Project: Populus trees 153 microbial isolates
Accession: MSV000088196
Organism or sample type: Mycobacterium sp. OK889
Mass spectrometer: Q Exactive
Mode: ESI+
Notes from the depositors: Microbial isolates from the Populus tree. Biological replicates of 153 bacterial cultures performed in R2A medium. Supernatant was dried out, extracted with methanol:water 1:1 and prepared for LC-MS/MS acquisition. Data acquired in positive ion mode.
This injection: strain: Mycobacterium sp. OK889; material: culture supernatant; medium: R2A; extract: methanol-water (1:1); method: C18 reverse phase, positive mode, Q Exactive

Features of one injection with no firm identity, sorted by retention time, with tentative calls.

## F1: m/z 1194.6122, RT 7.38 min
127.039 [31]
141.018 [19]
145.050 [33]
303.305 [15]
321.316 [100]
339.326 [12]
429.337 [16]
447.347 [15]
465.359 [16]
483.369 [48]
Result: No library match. No confident formula. Small ions: 145.050 C6H9O4+, 141.018 C6H5O4+, 127.039 C6H7O3+.

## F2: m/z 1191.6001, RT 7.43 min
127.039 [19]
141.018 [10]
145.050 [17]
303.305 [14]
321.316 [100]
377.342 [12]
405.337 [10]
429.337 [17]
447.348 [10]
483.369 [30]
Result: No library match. No confident formula. Small ions: 145.050 C6H9O4+, 141.018 C6H5O4+, 127.039 C6H7O3+.

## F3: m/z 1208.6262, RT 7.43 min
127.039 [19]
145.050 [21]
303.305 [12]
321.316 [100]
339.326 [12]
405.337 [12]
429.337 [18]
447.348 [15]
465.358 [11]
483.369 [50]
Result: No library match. No confident formula. Small ions: 145.050 C6H9O4+, 127.039 C6H7O3+.

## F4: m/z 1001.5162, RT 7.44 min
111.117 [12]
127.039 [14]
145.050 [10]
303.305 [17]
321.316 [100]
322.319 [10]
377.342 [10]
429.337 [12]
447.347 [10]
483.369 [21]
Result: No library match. No confident formula. Small ions: 145.050 C6H9O4+, 127.039 C6H7O3+, 111.117 C8H15+.

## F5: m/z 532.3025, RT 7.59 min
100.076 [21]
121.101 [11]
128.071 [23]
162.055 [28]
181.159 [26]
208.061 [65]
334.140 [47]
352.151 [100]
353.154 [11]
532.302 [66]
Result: Best ion formula, uncertain: C28H42N3O7+.
Peak assignments: m/z 532.302 C28H42N3O7+ (precursor); m/z 352.151 C16H22N3O6+; m/z 334.140 C16H20N3O5+; m/z 208.061 C10H10NO4+; m/z 181.159 C12H21O+; m/z 162.055 C9H8NO2+; m/z 128.071 C6H10NO2+; m/z 121.101 C9H13+; m/z 100.076 C5H10NO+

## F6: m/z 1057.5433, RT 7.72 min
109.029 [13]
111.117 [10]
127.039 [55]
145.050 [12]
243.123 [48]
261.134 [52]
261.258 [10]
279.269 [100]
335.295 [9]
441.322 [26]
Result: Best ion formula, uncertain: C49H85O24+.
Peak assignments: m/z 441.322 C25H45O6+; m/z 335.295 C22H39O2+; m/z 279.269 C19H35O+; m/z 261.258 C19H33+; m/z 261.134 C12H21O6+; m/z 243.123 C12H19O5+; m/z 145.050 C6H9O4+; m/z 127.039 C6H7O3+; m/z 111.117 C8H15+; m/z 109.029 C6H5O2+

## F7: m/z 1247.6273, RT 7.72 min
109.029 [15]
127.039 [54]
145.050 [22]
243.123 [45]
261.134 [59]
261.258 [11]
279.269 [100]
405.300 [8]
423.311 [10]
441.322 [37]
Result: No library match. No confident formula. Small ions: 145.050 C6H9O4+, 127.039 C6H7O3+, 109.029 C6H5O2+.

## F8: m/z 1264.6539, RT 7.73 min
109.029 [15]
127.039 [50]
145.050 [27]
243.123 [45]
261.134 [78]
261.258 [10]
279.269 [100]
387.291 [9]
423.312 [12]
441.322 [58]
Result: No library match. No confident formula. Small ions: 145.050 C6H9O4+, 127.039 C6H7O3+, 109.029 C6H5O2+.

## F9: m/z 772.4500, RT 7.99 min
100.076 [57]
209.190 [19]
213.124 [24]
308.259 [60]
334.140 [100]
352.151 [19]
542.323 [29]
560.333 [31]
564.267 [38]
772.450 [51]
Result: Best ion formula, uncertain: C40H62N5O10+.
Peak assignments: m/z 772.450 C40H62N5O10+ (precursor); m/z 564.267 C26H38N5O9+; m/z 560.333 C30H46N3O7+; m/z 542.323 C30H44N3O6+; m/z 352.151 C16H22N3O6+; m/z 334.140 C16H20N3O5+; m/z 308.259 C19H34NO2+; m/z 213.124 C10H17N2O3+; m/z 209.190 C14H25O+; m/z 100.076 C5H10NO+

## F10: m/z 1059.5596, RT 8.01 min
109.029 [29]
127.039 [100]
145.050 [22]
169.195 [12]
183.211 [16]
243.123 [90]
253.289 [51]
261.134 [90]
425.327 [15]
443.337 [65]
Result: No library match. No confident formula. Small ions: 169.195 C12H25+, 145.050 C6H9O4+, 127.039 C6H7O3+, 109.029 C6H5O2+.

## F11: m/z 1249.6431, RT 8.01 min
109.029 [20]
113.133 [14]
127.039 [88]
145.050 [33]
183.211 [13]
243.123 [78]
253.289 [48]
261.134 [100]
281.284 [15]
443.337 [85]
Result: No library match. No confident formula. Small ions: 145.050 C6H9O4+, 127.039 C6H7O3+, 113.133 C8H17+, 109.029 C6H5O2+.

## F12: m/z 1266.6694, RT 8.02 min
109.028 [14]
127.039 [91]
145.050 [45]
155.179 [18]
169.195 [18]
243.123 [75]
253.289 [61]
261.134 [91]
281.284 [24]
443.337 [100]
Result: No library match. No confident formula. Small ions: 169.195 C12H25+, 155.179 C11H23+, 145.050 C6H9O4+, 127.039 C6H7O3+, 109.028 C6H5O2+.

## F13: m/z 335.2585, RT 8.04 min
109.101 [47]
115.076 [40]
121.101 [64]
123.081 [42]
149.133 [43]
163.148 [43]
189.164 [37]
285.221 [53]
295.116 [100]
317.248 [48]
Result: Ion formula C21H35O3+; adduct and structure open.
Peak assignments: m/z 317.248 C21H33O2+; m/z 285.221 C20H29O+; m/z 189.164 C14H21+; m/z 163.148 C12H19+; m/z 149.133 C11H17+; m/z 123.081 C8H11O+; m/z 121.101 C9H13+; m/z 115.076 C6H11O2+; m/z 109.101 C8H13+

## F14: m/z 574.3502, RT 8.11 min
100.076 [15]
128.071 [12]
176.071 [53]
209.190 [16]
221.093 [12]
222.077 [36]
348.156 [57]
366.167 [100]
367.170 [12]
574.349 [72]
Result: Likely formula C31H47N3O7 ([M+H]+, ion C31H48N3O7+).
Peak assignments: m/z 574.349 C31H48N3O7+ (precursor); m/z 366.167 C17H24N3O6+; m/z 348.156 C17H22N3O5+; m/z 222.077 C11H12NO4+; m/z 221.093 C11H13N2O3+; m/z 209.190 C14H25O+; m/z 176.071 C10H10NO2+; m/z 128.071 C6H10NO2+; m/z 100.076 C5H10NO+

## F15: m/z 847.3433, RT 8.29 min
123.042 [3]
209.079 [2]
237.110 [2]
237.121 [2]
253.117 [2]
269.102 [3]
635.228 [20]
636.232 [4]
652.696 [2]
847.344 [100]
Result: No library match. No confident formula.

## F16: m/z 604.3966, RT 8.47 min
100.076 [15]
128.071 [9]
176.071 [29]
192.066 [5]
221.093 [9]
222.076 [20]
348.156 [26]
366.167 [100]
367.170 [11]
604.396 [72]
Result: Likely formula C33H53N3O7 ([M+H]+, ion C33H54N3O7+). Class: Carboxylic acids and derivatives.
Peak assignments: m/z 604.396 C33H54N3O7+ (precursor); m/z 366.167 C17H24N3O6+; m/z 348.156 C17H22N3O5+; m/z 222.076 C11H12NO4+; m/z 221.093 C11H13N2O3+; m/z 192.066 C10H10NO3+; m/z 176.071 C10H10NO2+; m/z 128.071 C6H10NO2+; m/z 100.076 C5H10NO+
Ranked candidates for C33H53N3O7 [M+H]+: CCCCCCCCCCCCCCCC(=O)N(O)CCCCC(NC(=O)C1(C)COC(c2ccccc2O)=N1)C(=O)O (in silico), p=0.10; other, p=0.90
